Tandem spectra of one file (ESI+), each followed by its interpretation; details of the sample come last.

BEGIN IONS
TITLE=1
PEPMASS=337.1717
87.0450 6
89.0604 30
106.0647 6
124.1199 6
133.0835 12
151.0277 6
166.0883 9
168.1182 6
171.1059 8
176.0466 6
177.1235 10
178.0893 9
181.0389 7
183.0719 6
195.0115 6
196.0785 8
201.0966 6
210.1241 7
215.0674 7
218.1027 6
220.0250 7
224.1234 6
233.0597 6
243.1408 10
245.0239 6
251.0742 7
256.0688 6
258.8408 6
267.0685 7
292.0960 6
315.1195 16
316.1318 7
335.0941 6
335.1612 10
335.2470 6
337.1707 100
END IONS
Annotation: Low-mass fragments fit 89.0604 C4H9O2+, 87.0450 C4H7O2+. Often a marker: 89.0604 (polyethylene glycol unit); isomers are possible. Observed at 2.3 min.

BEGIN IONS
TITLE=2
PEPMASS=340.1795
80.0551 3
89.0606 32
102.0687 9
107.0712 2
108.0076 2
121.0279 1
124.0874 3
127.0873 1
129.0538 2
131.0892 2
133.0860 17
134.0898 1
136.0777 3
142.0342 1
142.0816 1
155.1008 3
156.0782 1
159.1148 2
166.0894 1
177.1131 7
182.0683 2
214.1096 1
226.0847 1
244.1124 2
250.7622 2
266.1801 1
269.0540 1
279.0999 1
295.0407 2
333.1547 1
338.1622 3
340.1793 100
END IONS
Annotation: Low-mass fragments fit 89.0606 C4H9O2+. Often a marker: 89.0606 (polyethylene glycol unit); isomers are possible. Tentative formulas, best first: C14H30NO6S+ (69% of fragment height). Observed at 2.3 min.

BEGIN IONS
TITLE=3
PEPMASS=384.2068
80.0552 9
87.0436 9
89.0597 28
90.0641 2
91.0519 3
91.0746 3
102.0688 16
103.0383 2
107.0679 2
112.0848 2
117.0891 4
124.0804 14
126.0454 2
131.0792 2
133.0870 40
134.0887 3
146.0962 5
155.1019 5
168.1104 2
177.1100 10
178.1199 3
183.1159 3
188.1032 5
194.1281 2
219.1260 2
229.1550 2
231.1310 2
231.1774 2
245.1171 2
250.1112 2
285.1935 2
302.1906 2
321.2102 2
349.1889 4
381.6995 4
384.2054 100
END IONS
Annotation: Low-mass fragments fit 133.0870 C6H13O3+, 103.0383 C4H7O3+, 91.0746 C4H11O2+, 89.0597 C4H9O2+, 87.0436 C4H7O2+. Often a marker: 133.0870 (polyethylene glycol unit), 89.0597 (polyethylene glycol unit); isomers are possible. Observed at 2.4 min.

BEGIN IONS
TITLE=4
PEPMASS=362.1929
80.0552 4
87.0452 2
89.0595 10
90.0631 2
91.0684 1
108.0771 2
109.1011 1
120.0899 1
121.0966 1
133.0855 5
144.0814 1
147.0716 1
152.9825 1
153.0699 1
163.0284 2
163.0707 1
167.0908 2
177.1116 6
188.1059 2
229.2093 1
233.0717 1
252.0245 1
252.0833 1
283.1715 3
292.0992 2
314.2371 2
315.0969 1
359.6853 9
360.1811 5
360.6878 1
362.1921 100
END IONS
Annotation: Low-mass fragments fit 144.0814 C10H10N+, 121.0966 C4H13N2O2+, 109.1011 C8H13+, 89.0595 C4H9O2+, 87.0452 C4H7O2+. Often a marker: 89.0595 (polyethylene glycol unit); isomers are possible. Observed at 2.3 min.

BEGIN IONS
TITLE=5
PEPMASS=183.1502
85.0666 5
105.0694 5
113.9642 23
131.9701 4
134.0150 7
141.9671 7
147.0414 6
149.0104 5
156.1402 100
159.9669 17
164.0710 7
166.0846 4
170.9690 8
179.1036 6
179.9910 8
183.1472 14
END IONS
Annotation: Ion formula C10H19N2O+; adduct and structure open. This scan alone may not settle the call. Much of the strong signal is not assigned to this ion. Observed at 2.4 min.

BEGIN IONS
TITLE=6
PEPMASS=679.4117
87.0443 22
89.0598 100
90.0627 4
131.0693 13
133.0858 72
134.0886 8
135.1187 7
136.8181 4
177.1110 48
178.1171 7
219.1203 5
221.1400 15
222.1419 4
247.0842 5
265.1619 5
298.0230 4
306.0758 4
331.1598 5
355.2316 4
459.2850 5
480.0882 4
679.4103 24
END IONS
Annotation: Best ion formula, uncertain: C30H63O16+. Another ion of the same compound would help confirm this. Confidence 0.76. Observed at 2.3 min.
Assigned peaks: 87.0443: C4H7O2+ | 89.0598: C4H9O2+ | 133.0858: C6H13O3+ | 221.1400: C10H21O5+ | 331.1598: C12H27O10+ | 355.2316: C16H35O8+ | 679.4103: precursor

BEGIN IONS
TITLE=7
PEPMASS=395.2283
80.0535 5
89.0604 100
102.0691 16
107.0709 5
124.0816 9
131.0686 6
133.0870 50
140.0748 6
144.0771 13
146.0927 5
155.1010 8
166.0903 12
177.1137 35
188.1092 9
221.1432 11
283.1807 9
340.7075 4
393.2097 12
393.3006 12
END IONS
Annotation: Likely magnesium adduct ion: MgC18H33N3O5+. Confidence 0.52. Observed at 2.4 min.

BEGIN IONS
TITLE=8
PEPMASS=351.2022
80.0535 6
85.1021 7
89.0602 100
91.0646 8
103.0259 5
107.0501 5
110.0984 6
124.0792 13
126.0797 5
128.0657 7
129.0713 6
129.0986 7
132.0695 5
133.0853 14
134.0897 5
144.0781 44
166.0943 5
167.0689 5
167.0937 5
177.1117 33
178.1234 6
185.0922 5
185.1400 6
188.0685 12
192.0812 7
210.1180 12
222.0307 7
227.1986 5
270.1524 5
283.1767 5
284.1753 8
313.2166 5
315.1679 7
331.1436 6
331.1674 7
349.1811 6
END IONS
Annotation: Low-mass fragments fit 129.0713 C10H9+, 107.0501 C7H7O+, 89.0602 C4H9O2+, 85.1021 C6H13+. Often a marker: 89.0602 (polyethylene glycol unit); isomers are possible. Tentative formulas, best first: C16H31O8+ (49% of fragment height). Observed at 2.3 min.

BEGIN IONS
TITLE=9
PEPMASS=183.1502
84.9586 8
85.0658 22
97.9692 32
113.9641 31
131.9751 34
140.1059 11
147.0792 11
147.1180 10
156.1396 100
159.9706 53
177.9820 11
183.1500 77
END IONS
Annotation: C10H19N2O+; most likely C10H18N2O as [M+H]+. No structure assigned. Observed at 2.4 min.

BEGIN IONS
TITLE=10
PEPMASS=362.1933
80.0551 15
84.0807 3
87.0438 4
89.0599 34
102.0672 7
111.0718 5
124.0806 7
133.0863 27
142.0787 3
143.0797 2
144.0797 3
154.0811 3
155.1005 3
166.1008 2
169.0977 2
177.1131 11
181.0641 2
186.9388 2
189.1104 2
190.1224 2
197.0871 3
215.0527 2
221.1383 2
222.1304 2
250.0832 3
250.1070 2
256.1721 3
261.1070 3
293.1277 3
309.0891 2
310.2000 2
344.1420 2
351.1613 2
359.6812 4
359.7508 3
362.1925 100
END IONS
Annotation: Low-mass fragments fit 89.0599 C4H9O2+, 87.0438 C4H7O2+, 84.0807 C5H10N+. Often a marker: 89.0599 (polyethylene glycol unit); isomers are possible. Observed at 2.4 min.

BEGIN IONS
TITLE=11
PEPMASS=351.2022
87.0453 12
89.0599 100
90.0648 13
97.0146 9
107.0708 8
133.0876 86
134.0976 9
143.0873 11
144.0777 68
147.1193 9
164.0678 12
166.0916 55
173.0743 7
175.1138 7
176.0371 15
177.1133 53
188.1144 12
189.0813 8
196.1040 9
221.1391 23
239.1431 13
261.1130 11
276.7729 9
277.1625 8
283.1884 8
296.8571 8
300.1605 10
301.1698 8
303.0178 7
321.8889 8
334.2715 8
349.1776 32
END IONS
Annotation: Low-mass fragments fit 134.0976 C9H12N+, 107.0708 C4H11O3+, 89.0599 C4H9O2+, 87.0453 C4H7O2+. Often a marker: 89.0599 (polyethylene glycol unit); isomers are possible. Observed at 2.4 min.

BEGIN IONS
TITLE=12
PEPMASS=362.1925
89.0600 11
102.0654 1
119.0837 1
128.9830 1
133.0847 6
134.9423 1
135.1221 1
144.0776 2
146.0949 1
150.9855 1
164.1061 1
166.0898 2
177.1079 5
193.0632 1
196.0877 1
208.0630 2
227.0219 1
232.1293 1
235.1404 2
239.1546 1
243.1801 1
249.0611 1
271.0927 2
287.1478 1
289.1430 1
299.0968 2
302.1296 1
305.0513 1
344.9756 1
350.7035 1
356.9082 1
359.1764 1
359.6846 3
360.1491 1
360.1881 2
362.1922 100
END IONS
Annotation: Low-mass fragments fit 102.0654 C3H8N3O+, 89.0600 C4H9O2+. Often a marker: 89.0600 (polyethylene glycol unit); isomers are possible. Observed at 2.3 min.

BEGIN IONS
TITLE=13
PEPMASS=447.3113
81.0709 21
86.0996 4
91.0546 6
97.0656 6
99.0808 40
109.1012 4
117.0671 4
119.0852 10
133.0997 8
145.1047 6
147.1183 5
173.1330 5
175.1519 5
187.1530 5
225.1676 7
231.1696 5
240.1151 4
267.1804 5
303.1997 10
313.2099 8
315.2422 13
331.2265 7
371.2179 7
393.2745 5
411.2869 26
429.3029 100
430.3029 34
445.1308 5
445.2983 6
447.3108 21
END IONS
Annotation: C27H43O5+; most likely C27H42O5 as [M+H]+. No structure assigned. Confidence 0.77. Observed at 2.4 min.
Possible structures (probability): 15% CC1CCC2(OC1)OC1CC3C4CCC5CC(O)CCC5(C)C4C(=O)C(O)C3(C)C1C2C as [M+H]+ | 8% Ecdysone, CC(C(O)CCC(C)(C)O)C1CCC2(O)C3=CC(=O)C4CC(O)C(O)CC4(C)C3CCC12C as [M+H-H2O]+ | 77% other
Assigned peaks: 81.0709: C6H9+ | 91.0546: C7H7+ | 97.0656: C6H9O+ | 99.0808: C6H11O+ | 109.1012: C8H13+ | 119.0852: C9H11+ | 147.1183: C11H15+ | 173.1330: C13H17+ | 331.2265: C21H31O3+ | 429.3029: C27H41O4+ | 447.3108: precursor

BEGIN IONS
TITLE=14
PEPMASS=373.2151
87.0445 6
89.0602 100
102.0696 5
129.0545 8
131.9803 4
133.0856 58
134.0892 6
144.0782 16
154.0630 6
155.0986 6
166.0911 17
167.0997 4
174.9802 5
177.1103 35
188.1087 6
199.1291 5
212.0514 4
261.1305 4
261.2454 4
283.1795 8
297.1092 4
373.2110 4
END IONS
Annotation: Likely magnesium adduct ion: MgC11H33N4O8+. Confidence 0.58. Observed at 2.4 min.

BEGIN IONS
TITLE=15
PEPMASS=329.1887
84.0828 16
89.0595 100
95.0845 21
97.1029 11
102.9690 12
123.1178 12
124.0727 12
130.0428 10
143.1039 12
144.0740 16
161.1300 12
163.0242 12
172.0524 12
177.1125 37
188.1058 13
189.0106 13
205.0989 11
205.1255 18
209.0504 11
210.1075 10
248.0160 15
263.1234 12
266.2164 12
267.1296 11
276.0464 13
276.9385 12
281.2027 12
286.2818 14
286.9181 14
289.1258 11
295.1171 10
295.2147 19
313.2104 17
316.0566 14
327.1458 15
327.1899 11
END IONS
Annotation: Low-mass fragments fit 123.1178 C9H15+, 89.0595 C4H9O2+. Often a marker: 89.0595 (polyethylene glycol unit); isomers are possible. Observed at 2.3 min.

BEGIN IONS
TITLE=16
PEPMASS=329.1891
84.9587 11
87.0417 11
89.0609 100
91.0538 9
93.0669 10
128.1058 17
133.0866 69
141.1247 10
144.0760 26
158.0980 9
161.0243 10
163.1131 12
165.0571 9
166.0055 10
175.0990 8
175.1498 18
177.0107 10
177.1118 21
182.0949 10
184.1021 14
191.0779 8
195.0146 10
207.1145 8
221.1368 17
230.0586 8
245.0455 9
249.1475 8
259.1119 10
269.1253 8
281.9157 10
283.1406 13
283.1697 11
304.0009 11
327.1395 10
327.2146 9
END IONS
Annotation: Low-mass fragments fit 163.1131 C11H15O+, 158.0980 C11H12N+, 144.0760 C5H10N3O2+, 89.0609 C4H9O2+. Often a marker: 89.0609 (polyethylene glycol unit); isomers are possible. Observed at 2.3 min.

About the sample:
Organism or sample type: Homo sapiens
Instrument: maXis
Preparation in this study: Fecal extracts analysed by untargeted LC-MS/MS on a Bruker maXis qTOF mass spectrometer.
Method: maXis qTOF LC-MS/MS
Plant types per week: fewer than 5
Material: feces
Project: Feature-Based Molecular Networking Workshop - American Gut subset with metadata for plant consumption
Accession: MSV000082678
